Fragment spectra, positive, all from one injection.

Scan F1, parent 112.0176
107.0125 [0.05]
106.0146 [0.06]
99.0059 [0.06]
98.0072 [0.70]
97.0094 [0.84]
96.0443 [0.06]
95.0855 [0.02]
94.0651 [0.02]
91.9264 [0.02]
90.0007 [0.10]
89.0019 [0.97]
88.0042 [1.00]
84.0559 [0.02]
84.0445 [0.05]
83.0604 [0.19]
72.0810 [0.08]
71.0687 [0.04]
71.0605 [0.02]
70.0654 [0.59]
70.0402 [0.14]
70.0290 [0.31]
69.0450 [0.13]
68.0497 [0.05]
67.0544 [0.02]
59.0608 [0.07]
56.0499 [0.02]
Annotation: Formula: undetermined. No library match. Retention 12.7 min.

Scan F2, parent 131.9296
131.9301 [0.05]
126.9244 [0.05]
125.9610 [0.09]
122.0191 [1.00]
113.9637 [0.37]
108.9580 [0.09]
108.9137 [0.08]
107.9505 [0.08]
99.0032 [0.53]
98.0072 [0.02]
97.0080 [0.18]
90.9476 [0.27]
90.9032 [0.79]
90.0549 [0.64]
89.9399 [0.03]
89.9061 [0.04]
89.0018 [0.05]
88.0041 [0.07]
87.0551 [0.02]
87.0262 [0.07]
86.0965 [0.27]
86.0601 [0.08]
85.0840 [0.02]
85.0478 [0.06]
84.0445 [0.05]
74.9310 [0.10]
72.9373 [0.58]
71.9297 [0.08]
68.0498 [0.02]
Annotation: Probably not a sample metabolite as such: iron adduct ion, FeC2H3NCl+. (p = 0.97). Retention 0.3 min.

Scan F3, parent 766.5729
275.1193 [0.07]
245.0495 [0.09]
221.2764 [0.09]
184.0732 [1.00] C5H15NO4P+
167.1281 [0.06]
164.9730 [0.07]
164.0094 [0.10]
146.9815 [0.47]
121.1015 [0.08] C9H13+
95.0855 [0.09] C7H11+
86.0965 [0.34] C5H12N+
81.0700 [0.10] C6H9+
74.0783 [0.07]
57.0703 [0.09] C4H9+
51.9206 [0.07]
Annotation: Ion formula probably C44H81NO7P+. Class: Glycerophospholipids. (p = 0.79). Retention 8.8 min.

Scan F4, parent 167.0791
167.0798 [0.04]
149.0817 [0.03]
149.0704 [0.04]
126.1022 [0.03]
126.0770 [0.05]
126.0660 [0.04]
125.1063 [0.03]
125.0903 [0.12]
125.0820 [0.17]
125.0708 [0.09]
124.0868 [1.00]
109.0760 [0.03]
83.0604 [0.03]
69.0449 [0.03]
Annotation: Formula: undetermined. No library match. Retention 12.8 min.

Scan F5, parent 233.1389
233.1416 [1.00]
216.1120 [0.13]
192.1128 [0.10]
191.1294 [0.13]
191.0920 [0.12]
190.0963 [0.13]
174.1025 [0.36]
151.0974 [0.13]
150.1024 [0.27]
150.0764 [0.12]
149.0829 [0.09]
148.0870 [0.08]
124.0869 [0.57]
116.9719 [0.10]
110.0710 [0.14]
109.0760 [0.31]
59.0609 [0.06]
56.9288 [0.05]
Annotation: Precursor loses NH3 to 216.1120, C2H2O to 191.1294, C3H6 to 191.0920. Formula candidates: C12H17N4O+ (score 0.88, explains 76%). Top candidate: [M+H]+ of C12H16N4O. If C12H17N4O+: peaks explained: 216.1120 C12H14N3O+, 192.1128 C10H14N3O+, 191.1294 C10H15N4+, 191.0920 C9H11N4O+, 174.1025 C10H12N3+, 151.0974 C7H11N4+, 150.1024 C8H12N3+, 149.0829 C7H9N4+, 148.0870 C8H10N3+, 124.0869 C6H10N3+, 110.0710 C5H8N3+, 109.0760 C6H9N2+, 59.0609 C2H7N2+. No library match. Retention 12.8 min.

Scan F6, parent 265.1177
170.1520 [0.04]
136.0753 [0.11] C8H10NO+
130.0499 [1.00] C5H8NO3+
104.9760 [0.04]
91.0540 [0.09] C7H7+
84.0445 [0.10] C4H6NO+
Annotation: [M+H]+ of C13H16N2O4; best candidate, uncertain: Phenylacetylglutamine, NC(=O)CCC(NC(=O)Cc1ccccc1)C(=O)O. Class: Carboxylic acids and derivatives. (p = 0.64). Retention 2.1 min.
Candidates for C13H16N2O4 [M+H]+, with the chance of each: Phenylacetylglutamine, NC(=O)CCC(NC(=O)Cc1ccccc1)C(=O)O, p=0.64 | none of these, p=0.36

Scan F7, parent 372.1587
372.1594 [0.84] C19H23ClN5O+ (precursor)
235.8561 [0.06]
176.0817 [1.00] C9H10N3O+
155.1106 [0.06]
148.0506 [0.32] C7H6N3O+
131.8240 [0.06]
Annotation: [M+H]+ of C19H22ClN5O, probably Trazodone, O=c1n(CCCN2CCN(c3cccc(Cl)c3)CC2)nc2ccccn12. Class: Diazinanes. (p = 0.90). Retention 4.5 min.
Candidates for C19H22ClN5O [M+H]+, with the chance of each: Trazodone, O=c1n(CCCN2CCN(c3cccc(Cl)c3)CC2)nc2ccccn12, p=0.90 | none of these, p=0.10

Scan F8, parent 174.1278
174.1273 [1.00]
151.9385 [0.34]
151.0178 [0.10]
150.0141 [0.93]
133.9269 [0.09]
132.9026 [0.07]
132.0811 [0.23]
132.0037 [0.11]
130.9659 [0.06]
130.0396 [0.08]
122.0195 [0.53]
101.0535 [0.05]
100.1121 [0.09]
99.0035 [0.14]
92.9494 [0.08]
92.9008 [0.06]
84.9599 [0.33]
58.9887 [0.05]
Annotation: Ion formula probably C12H16N+. A better scan would help confirm this. Much of the strong signal is not assigned to this ion. Retention 6.0 min.

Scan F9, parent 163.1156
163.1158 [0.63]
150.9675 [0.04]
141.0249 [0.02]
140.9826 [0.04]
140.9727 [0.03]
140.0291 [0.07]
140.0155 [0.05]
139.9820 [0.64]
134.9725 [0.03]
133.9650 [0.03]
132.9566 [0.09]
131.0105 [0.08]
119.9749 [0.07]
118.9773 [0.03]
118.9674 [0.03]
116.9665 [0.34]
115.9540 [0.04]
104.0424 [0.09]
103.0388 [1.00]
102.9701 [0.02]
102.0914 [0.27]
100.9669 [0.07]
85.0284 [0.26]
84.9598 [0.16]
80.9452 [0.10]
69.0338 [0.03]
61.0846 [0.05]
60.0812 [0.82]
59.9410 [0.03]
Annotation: The ion is C7H16NO3+. The selected precursor is its M+1 isotope peak. (p = 0.98). Retention 0.3 min.

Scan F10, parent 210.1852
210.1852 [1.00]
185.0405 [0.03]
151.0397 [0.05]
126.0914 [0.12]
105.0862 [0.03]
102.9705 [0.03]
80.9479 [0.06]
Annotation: The ion is C13H24NO+. A better scan would help confirm this. Retention 5.5 min.

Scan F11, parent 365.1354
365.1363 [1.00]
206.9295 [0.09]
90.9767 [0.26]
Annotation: Ion formula probably C20H22NaO5+. Another ion of the same compound would help confirm this. Retention 7.3 min.

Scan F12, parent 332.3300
332.3306 [1.00] C23H42N+ (precursor)
240.2686 [0.25] C16H34N+ (loss of C7H8)
177.0810 [0.03]
166.9295 [0.03]
149.0597 [0.03]
91.0542 [0.49] C7H7+
58.0655 [0.19] C3H8N+
Annotation: Tentatively Benzyl-dimethyl-tetradecylammonium, CCCCCCCCCCCCCC[N+](C)(C)Cc1ccccc1 or a related isomer (C23H42N, [M]+). Class: Benzene and substituted derivatives. (p = 0.57). Retention 7.7 min.
Candidates for C23H42N [M]+, with the chance of each: Benzyl-dimethyl-tetradecylammonium, CCCCCCCCCCCCCC[N+](C)(C)Cc1ccccc1, p=0.57 | none of these, p=0.43

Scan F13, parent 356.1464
356.1479 [0.21] C13H27NO8P+ (precursor)
310.7010 [0.06]
184.0734 [1.00] C5H15NO4P+
163.0141 [0.05]
104.1068 [0.94] C5H14NO+
103.0876 [0.06]
86.0966 [0.08] C5H12N+
64.0198 [0.06]
Annotation: Tentatively the lipid LPC 5:1;O (C13H26NO8P, [M+H]+). (p = 0.87). Retention 0.4 min.

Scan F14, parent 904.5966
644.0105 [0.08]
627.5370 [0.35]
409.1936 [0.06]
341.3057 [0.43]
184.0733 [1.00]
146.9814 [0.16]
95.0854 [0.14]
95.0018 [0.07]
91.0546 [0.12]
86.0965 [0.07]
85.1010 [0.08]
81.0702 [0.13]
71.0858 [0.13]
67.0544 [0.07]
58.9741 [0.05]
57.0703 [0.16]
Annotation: Formula: undetermined. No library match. Retention 9.1 min.

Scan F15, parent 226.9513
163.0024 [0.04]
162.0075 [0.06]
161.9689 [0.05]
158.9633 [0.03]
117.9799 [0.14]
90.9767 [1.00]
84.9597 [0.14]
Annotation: Reads as inorganic or metal-containing ion. (p = 0.80). Retention 7.2 min.

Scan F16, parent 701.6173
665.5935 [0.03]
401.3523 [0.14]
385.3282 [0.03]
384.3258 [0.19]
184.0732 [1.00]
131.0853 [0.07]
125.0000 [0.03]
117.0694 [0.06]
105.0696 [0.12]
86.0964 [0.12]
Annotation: Formula: undetermined. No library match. Retention 9.7 min.

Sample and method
Organism: Homo sapiens
Mass spectrometer: Q Exactive
Preparation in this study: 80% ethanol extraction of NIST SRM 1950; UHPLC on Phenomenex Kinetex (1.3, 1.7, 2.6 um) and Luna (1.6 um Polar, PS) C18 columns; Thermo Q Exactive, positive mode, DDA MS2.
This injection: dose: dilution factor 125; method: Kinetex 2.6 um C18; extract: 80% ethanol; material: serum (NIST SRM 1950)
Study: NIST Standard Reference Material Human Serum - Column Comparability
